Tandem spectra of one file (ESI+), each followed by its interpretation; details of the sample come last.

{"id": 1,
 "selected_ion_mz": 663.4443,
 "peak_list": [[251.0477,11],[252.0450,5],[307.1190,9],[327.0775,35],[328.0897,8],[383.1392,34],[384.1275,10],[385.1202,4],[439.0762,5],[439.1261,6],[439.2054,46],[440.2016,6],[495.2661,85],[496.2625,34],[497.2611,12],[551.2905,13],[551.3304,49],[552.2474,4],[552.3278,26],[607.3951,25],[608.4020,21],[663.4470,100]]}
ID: [M+H]+ of C42H63O4P, probably Tris(2,4-di-tert-butylphenyl)phosphate, CC(C)(C)c1ccc(OP(=O)(Oc2ccc(C(C)(C)C)cc2C(C)(C)C)Oc2ccc(C(C)(C)C)cc2C(C)(C)C)c(C(C)(C)C)c1. Class: Organic phosphoric acids and derivatives. Retention 9.0 min.
Peak formulas, by exact mass: m/z 383.1392 C22H24O4P+; m/z 439.2054 C26H32O4P+; m/z 495.2661 C30H40O4P+; m/z 551.3304 C34H48O4P+; m/z 607.3951 C38H56O4P+ (loss of C4H8); m/z 663.4470 C42H64O4P+ (precursor)
Structure candidates for C42H63O4P [M+H]+, most likely first: Tris(2,4-di-tert-butylphenyl)phosphate, CC(C)(C)c1ccc(OP(=O)(Oc2ccc(C(C)(C)C)cc2C(C)(C)C)Oc2ccc(C(C)(C)C)cc2C(C)(C)C)c(C(C)(C)C)c1 0.80; not listed 0.20

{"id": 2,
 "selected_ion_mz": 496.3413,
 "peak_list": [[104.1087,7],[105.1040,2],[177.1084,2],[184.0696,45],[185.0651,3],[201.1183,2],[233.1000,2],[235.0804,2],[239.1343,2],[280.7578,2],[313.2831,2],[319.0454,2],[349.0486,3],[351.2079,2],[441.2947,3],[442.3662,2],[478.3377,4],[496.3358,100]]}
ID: Tentative composition C24H51NO7P+. Retention 5.9 min.

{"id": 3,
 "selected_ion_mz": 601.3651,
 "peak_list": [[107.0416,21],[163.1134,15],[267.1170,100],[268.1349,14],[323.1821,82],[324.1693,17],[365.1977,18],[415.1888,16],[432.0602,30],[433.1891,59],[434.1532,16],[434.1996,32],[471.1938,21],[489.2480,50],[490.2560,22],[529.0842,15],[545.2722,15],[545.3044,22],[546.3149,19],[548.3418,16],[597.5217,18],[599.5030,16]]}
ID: Losses from the precursor: C4H8 to 545.3044. Formula: undetermined. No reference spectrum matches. Retention 7.4 min.

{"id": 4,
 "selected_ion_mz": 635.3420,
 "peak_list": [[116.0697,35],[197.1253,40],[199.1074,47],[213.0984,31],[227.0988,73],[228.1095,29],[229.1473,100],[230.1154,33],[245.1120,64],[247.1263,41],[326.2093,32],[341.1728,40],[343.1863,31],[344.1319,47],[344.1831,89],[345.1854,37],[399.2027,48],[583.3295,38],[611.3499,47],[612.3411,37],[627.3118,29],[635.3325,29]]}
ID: By mass alone: 116.0697 C5H10NO2+. Formula: undetermined. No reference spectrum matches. Retention 4.0 min.

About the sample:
Organism or sample type: Staphylococcus saprophyticus
MS platform: maXis
Preparation in this study: Cultures in Tryptic Soy Broth, freeze-thawed to lyse cells, supernatant cleaned with Phree phospholipid removal plate using methanol, dried, resuspended in methanol with internal standard; LC-MS/MS on maXis qTOF.
Medium: Tryptic Soy Broth
Setting: healthy human skin isolate
Material: bacterial culture supernatant extract
Extract: methanol
Study: Staphylococcus healthy skin isolates
Accession: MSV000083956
